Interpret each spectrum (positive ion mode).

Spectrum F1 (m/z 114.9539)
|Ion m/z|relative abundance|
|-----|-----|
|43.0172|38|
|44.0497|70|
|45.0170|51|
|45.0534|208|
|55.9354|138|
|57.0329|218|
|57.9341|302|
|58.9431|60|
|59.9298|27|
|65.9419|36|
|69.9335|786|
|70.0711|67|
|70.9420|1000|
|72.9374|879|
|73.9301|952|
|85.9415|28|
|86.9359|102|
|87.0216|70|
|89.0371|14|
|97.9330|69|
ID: Likely inorganic or metal-containing ion.

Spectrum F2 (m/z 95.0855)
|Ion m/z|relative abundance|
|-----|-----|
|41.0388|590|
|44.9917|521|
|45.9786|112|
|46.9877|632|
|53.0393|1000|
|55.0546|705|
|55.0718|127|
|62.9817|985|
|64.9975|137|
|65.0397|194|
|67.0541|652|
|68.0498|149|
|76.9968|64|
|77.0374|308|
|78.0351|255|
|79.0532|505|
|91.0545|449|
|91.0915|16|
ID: Best ion formula, uncertain: C7H11+. This spectrum alone may not be enough to confirm it.

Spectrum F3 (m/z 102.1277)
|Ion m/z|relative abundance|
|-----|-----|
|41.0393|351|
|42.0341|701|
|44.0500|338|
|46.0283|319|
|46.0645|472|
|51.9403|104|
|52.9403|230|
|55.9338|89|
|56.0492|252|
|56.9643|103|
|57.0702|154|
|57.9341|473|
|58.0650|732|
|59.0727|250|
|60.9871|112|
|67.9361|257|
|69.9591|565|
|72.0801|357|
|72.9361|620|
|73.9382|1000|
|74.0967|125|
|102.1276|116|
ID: Composition C6H16N+; not identified further.

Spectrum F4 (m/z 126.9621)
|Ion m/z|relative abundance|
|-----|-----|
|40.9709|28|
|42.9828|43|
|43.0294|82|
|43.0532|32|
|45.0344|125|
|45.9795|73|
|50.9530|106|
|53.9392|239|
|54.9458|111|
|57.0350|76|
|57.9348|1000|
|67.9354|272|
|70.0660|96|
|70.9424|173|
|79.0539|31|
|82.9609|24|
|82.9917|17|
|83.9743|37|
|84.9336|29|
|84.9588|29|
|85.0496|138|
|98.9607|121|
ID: Likely inorganic or metal-containing ion.

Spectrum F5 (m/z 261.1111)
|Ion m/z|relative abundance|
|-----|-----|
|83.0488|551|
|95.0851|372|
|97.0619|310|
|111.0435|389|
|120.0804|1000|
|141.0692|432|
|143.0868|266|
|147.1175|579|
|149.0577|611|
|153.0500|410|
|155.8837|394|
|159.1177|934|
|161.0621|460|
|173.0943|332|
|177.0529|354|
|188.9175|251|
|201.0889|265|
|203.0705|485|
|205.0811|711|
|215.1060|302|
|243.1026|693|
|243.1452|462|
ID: Neutral losses: CH2O2 to 215.1060. By mass alone: 141.0692 C11H9+, 120.0804 C8H10N+, 95.0851 C7H11+. Commonly read as 120.0804 (phenylalanine immonium), though other structures fit.

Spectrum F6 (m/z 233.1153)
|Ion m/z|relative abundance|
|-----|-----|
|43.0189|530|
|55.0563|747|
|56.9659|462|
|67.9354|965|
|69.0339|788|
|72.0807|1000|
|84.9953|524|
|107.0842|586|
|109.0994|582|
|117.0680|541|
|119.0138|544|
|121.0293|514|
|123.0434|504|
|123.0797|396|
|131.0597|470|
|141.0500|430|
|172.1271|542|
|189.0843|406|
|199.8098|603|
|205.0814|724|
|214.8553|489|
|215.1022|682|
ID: By mass alone: 72.0807 C4H10N+, 69.0339 C4H5O+.

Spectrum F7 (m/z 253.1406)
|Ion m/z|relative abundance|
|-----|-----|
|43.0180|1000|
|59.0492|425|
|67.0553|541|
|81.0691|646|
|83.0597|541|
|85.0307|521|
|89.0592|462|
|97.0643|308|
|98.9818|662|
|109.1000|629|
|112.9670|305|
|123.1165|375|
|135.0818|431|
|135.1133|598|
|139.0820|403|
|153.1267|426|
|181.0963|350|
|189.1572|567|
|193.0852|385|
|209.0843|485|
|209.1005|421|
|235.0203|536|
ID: [M+Na]+ of C12H22O4; a weak lead is Dodecanedioic acid, O=C(O)CCCCCCCCCCC(=O)O or something close to it.

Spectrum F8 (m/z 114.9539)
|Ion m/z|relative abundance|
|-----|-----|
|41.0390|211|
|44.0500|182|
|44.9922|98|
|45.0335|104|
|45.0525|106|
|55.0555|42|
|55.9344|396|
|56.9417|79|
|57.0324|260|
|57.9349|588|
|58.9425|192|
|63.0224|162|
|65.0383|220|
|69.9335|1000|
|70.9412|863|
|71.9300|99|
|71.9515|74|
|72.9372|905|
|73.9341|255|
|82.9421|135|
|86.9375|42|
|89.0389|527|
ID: Likely inorganic or metal-containing ion.

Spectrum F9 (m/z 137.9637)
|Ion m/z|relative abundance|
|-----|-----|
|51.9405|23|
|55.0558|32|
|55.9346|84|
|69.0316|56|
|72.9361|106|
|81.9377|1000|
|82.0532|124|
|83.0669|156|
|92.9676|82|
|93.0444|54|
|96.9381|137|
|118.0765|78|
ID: Likely inorganic or metal-containing ion.

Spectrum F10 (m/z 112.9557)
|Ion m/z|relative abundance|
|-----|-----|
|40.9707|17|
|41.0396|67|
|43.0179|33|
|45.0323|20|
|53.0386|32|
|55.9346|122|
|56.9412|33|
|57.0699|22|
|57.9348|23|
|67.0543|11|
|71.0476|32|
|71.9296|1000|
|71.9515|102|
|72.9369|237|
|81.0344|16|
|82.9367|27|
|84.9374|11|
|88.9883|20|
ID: Likely inorganic or metal-containing ion.

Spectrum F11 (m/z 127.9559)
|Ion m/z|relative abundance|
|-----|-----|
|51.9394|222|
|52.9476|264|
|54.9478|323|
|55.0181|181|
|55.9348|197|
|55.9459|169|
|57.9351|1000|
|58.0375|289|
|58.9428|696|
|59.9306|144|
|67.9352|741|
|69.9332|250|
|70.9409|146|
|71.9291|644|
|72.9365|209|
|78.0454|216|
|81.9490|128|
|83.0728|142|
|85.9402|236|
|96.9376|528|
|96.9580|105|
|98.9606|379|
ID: Likely inorganic or metal-containing ion.

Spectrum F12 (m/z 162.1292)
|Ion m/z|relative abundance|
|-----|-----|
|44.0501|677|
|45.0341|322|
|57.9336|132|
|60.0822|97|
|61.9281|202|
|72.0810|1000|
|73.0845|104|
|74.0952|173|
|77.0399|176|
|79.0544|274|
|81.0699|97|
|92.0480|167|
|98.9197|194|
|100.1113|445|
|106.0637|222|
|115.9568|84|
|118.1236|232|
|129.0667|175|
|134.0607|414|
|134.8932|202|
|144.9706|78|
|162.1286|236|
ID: By mass alone: 100.1113 C6H14N+, 81.0699 C6H9+, 79.0544 C6H7+, 44.0501 C2H6N+.

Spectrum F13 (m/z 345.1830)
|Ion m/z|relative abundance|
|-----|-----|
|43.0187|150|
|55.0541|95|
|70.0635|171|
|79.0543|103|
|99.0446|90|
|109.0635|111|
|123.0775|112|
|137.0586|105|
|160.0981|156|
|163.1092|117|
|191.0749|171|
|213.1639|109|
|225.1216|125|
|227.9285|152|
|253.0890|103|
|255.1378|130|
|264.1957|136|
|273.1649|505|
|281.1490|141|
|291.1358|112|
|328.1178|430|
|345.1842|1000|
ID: By mass alone: 99.0446 C5H7O2+, 79.0543 C6H7+, 55.0541 C4H7+.

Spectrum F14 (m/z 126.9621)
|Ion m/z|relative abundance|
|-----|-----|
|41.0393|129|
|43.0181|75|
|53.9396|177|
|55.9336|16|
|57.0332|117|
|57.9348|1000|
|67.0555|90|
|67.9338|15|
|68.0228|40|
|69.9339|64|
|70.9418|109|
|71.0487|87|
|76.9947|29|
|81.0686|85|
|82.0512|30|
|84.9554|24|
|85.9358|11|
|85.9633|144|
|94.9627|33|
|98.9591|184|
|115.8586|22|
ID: Likely inorganic or metal-containing ion.

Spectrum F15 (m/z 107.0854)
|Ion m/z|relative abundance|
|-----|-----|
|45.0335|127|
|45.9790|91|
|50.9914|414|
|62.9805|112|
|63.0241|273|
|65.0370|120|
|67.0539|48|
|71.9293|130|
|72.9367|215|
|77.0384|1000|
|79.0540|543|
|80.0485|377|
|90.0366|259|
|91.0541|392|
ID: Best ion formula, uncertain: C8H11+. This spectrum alone may not be enough to confirm it.

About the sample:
Species: Homo sapiens
Acquired on: 6545 Q-TOF LC/MS
Data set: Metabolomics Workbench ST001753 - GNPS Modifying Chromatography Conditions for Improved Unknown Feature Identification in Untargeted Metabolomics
Keywords: GNPS
